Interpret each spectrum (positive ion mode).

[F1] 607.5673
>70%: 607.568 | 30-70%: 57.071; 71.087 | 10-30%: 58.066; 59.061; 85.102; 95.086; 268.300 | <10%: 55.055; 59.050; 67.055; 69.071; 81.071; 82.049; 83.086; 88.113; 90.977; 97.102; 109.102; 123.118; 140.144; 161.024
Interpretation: Ion C39H75O4+, likely [M+H-H2O]+ of C39H76O5; structure open. RT = 11.7 min.
Peak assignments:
- 607.568: C39H75O4+ (precursor)
- 123.118: C9H15+
- 109.102: C8H13+
- 97.102: C7H13+
- 95.086: C7H11+
- 85.102: C6H13+
- 83.086: C6H11+
- 81.071: C6H9+
- 71.087: C5H11+
- 69.071: C5H9+
- 67.055: C5H7+
- 59.050: C3H7O+
- 57.071: C4H9+
- 55.055: C4H7+

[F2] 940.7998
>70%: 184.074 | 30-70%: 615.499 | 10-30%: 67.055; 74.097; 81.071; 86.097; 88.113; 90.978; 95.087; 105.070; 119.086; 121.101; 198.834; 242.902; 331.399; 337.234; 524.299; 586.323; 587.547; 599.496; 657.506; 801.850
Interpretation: Low-mass fragments fit 121.101 C9H13+, 119.086 C9H11+, 105.070 C8H9+, 95.087 C7H11+, 88.113 C5H14N+, 86.097 C5H12N+, 81.071 C6H9+, 74.097 C4H12N+, 67.055 C5H7+. No confident formula. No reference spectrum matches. RT = 11.7 min

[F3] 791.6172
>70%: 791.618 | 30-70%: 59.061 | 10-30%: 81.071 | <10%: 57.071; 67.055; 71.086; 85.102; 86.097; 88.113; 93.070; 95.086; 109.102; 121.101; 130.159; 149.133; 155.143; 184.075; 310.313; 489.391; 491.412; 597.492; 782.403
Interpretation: Best ion formula, uncertain: C49H84NaO6+. This ion alone may not settle the call. RT = 11.7 min

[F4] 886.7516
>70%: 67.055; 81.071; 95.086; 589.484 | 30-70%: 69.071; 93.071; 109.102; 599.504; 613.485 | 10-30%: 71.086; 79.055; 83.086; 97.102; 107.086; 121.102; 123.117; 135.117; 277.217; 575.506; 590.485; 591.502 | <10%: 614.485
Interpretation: Best ion formula, uncertain: C55H100NO7+. RT = 11.7 min.
Peak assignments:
- 613.485: C39H65O5+
- 599.504: C39H67O4+
- 591.502: C37H67O5+
- 589.484: C37H65O5+
- 575.506: C37H67O4+
- 277.217: C18H29O2+
- 135.117: C10H15+
- 123.117: C9H15+
- 121.102: C9H13+
- 109.102: C8H13+
- 107.086: C8H11+
- 97.102: C7H13+
- 95.086: C7H11+
- 93.071: C7H9+
- 83.086: C6H11+
- 81.071: C6H9+
- 79.055: C6H7+
- 71.086: C5H11+
- 69.071: C5H9+
- 67.055: C5H7+

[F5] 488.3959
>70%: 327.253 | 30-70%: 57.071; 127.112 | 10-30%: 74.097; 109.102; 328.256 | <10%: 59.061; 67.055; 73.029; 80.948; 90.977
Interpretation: Best ion formula, uncertain: C27H54NO6+. RT = 11.7 min.
Peak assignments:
- 327.253: C19H35O4+ (loss of C8H19NO2)
- 127.112: C8H15O+
- 109.102: C8H13+
- 73.029: C3H5O2+
- 67.055: C5H7+
- 57.071: C4H9+

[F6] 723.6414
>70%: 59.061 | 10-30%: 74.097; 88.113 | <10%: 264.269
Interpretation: Best ion formula, uncertain: C47H83N2O3+. This ion alone may not settle the call. RT = 11.8 min.
Peak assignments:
- 88.113: C5H14N+
- 74.097: C4H12N+
- 59.061: C2H7N2+

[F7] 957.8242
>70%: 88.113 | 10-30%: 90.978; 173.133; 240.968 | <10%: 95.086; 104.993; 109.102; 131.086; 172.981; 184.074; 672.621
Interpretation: Best ion formula, uncertain: C59H109N2O7+. This ion alone may not settle the call. RT = 11.8 min.
Peak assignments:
- 173.133: C13H17+
- 88.113: C5H14N+

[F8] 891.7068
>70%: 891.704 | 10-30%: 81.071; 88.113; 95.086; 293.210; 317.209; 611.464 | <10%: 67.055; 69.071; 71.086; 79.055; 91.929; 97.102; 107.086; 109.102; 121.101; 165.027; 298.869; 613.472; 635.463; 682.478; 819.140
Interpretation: Best ion formula, uncertain: C55H96NaO7+. RT = 11.7 min.
Peak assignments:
- 891.704: C55H96NaO7+ (precursor)
- 682.478: C40H67NaO7+•
- 317.209: C18H30NaO3+
- 293.210: C16H30NaO3+
- 121.101: C9H13+
- 109.102: C8H13+
- 107.086: C8H11+
- 97.102: C7H13+
- 95.086: C7H11+
- 81.071: C6H9+
- 79.055: C6H7+
- 71.086: C5H11+
- 69.071: C5H9+
- 67.055: C5H7+

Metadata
Source: Homo sapiens
Preparation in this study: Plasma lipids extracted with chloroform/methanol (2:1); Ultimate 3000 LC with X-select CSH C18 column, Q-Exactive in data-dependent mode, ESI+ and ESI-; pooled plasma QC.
Extract: chloroform/methanol (2:1)
Material: plasma
Title: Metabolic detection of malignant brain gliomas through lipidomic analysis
Keywords: Malignant brain gliomas, Lipidomics
MassIVE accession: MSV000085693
